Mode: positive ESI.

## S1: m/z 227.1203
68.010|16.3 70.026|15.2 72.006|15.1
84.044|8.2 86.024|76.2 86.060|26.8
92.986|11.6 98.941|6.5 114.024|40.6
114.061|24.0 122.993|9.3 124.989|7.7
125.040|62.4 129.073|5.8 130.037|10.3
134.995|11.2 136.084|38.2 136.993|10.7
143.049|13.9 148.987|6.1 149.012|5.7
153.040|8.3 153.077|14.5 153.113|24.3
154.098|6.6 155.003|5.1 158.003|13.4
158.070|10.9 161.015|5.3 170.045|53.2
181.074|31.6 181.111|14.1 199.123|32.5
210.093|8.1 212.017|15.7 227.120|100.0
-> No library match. No confident formula. Losses from the precursor: NH3 to 210.093. Fragments with one fitting formula: 153.113 C7H13N4+, 86.060 C4H8NO+, 84.044 C4H6NO+. RT = 122 s

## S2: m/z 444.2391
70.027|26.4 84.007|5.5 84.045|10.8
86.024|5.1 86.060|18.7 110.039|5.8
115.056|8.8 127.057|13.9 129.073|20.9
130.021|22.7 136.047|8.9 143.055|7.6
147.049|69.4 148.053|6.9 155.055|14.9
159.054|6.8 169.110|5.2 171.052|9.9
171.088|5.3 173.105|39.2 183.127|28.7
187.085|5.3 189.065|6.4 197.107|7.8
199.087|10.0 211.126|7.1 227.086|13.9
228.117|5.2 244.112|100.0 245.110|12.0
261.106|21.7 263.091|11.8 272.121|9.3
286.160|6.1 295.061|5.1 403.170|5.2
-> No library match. No confident formula. Fragments with one fitting formula: 171.088 C6H11N4O2+, 86.060 C4H8NO+. RT = 96 s

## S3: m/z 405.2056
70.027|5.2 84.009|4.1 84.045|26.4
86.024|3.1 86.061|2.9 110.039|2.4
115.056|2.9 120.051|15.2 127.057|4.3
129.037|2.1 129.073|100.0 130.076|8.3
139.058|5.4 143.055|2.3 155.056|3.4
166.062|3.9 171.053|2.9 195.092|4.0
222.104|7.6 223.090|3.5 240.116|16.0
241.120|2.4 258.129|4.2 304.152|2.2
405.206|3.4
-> Likely magnesium adduct ion: MgC14H34N2O8Na+. (p = 0.58). RT = 139 s

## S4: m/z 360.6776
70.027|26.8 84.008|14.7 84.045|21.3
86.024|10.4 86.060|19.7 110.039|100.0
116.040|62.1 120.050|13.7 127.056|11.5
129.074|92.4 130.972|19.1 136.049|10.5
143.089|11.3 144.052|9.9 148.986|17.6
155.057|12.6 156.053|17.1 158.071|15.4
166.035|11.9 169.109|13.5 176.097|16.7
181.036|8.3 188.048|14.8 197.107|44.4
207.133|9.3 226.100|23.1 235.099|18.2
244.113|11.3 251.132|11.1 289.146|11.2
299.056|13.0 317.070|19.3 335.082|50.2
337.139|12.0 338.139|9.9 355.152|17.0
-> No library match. No confident formula. Fragments with one fitting formula: 158.071 C9H8N3+, 86.060 C4H8NO+, 86.024 C3H4NO2+, 84.045 C4H6NO+, 84.008 C3H2NO2+. RT = 112 s

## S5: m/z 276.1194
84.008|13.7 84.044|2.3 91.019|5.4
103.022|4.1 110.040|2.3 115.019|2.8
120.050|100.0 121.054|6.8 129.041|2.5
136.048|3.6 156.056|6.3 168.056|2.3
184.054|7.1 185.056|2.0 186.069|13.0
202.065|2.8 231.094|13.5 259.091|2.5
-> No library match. No confident formula. Fragments with one fitting formula: 84.008 C3H2NO2+. RT = 81 s

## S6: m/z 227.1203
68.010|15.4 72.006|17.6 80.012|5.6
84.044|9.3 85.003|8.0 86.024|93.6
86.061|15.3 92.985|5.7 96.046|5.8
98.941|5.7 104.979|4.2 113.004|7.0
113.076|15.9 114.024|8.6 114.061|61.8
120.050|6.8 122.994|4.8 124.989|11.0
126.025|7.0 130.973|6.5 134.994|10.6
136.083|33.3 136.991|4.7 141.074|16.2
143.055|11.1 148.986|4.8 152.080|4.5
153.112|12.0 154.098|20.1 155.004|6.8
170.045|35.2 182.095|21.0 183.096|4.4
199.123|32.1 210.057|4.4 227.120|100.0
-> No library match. No confident formula. Fragments with one fitting formula: 84.044 C4H6NO+. RT = 82 s

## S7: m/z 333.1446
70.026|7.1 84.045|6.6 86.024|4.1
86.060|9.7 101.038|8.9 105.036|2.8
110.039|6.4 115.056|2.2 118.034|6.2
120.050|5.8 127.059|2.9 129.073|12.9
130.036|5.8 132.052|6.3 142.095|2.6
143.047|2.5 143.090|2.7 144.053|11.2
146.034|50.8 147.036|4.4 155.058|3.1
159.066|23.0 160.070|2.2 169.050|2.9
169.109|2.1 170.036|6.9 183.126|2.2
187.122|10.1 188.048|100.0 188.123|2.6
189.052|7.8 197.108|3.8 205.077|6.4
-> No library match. No confident formula. Fragments with one fitting formula: 101.038 C8H5+, 86.060 C4H8NO+. RT = 125 s

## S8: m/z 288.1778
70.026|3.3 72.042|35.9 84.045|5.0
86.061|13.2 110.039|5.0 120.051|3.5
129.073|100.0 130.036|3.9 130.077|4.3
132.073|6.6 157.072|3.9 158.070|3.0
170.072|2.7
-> Likely magnesium adduct ion: MgC13H28O5+. (p = 0.64). RT = 139 s

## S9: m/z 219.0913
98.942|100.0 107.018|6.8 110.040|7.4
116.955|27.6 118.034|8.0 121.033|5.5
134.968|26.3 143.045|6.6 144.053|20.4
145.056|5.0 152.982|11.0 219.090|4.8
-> Likely inorganic or metal-containing ion. This scan alone may not settle the call. (p = 0.78). RT = 105 s

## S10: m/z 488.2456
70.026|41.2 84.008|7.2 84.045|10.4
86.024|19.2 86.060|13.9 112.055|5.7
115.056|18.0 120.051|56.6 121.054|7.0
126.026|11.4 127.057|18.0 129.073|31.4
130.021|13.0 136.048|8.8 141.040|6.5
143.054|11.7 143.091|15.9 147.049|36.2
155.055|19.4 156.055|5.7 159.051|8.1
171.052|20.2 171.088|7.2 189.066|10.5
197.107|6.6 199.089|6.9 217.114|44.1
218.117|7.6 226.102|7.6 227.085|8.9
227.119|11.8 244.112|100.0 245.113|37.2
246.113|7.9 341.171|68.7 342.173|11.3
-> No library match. No confident formula. Fragments with one fitting formula: 171.088 C6H11N4O2+, 86.060 C4H8NO+, 84.045 C4H6NO+, 84.008 C3H2NO2+. RT = 129 s

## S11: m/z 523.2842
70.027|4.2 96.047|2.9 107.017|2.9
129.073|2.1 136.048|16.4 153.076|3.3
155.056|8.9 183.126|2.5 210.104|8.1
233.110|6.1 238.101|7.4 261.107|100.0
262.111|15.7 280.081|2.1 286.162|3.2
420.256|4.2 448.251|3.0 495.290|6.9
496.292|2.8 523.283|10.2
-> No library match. Candidate ion formulas, none certain: C27H43N2O6S+ (81% of fragment height). RT = 112 s

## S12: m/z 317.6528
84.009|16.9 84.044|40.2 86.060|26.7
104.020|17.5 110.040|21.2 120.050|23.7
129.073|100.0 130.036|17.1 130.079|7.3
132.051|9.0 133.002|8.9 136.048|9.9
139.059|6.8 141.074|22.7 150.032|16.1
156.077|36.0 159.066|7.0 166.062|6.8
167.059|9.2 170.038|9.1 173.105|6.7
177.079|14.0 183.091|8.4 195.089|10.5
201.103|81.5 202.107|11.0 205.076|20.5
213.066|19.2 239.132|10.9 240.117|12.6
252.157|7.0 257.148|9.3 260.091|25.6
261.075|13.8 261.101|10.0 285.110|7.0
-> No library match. No confident formula. Fragments with one fitting formula: 86.060 C4H8NO+, 84.044 C4H6NO+. RT = 88 s

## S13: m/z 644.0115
70.028|12.6 [C3H4NO+] 86.024|9.3 [C3H4NO2+] 115.055|29.7 [C9H7+]
116.039|10.0 120.052|11.9 127.058|49.8
129.074|15.3 [C7H13S+] 136.047|11.0 155.057|48.7 [C8H8N2Na+]
169.075|11.7 169.106|9.3 171.052|37.8 [C8H8N2NaO+]
171.089|15.1 189.065|44.9 190.069|10.5
197.109|9.6 199.087|10.2 226.099|10.3
229.101|17.4 229.132|12.0 242.097|18.5
244.114|13.1 245.118|9.7 268.115|12.2
285.141|42.0 286.126|100.0 287.129|10.9
341.173|9.2 343.151|20.2 [C16H19N6O3+] 357.170|9.9
396.182|8.9 430.220|11.5 496.258|8.8
641.330|26.5 642.324|16.7 644.007|36.6 [C21H20BrN9NaO5S2+ (precursor)]
-> Ion formula probably C21H20BrN9NaO5S2+. (p = 0.54). RT = 121 s

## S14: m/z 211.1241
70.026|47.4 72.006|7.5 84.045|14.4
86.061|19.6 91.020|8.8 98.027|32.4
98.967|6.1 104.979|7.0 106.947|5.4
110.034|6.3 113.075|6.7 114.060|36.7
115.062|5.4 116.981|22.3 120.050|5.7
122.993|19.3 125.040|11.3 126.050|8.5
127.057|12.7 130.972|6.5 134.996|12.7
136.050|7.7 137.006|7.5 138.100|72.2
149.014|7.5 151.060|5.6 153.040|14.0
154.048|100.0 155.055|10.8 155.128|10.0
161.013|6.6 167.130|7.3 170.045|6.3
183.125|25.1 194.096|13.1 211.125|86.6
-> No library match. No confident formula. Losses from the precursor: NH3 to 194.096. RT = 84 s

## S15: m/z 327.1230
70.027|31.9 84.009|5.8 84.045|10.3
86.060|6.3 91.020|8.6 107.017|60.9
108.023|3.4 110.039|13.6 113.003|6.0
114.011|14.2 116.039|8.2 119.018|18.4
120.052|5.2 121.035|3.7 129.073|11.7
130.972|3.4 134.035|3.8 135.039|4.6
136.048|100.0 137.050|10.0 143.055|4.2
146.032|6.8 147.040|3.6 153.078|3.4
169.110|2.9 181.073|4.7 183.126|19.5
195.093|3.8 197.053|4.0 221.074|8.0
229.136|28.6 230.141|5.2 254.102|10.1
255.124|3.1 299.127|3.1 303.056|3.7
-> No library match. No confident formula. Fragments with one fitting formula: 86.060 C4H8NO+, 84.045 C4H6NO+. RT = 125 s

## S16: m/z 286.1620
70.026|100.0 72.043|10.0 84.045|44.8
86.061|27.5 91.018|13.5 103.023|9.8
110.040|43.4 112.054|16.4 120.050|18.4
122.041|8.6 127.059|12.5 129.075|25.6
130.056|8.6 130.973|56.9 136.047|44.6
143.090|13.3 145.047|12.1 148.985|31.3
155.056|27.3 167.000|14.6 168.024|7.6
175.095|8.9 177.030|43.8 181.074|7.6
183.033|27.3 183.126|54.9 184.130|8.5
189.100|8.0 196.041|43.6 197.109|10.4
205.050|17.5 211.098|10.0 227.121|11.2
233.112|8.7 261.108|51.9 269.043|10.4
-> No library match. No confident formula. Fragments with one fitting formula: 84.045 C4H6NO+. RT = 93 s

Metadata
Organism listed for the study: Skin microbe isolates
Mass spectrometer: impact HD
Run details: setting: human skin isolate; material: culture extract of skin isolate; extract: SPE HLB, 100% MeOH elution; medium: TSB
Title: Human Skin Microbiome Isolates
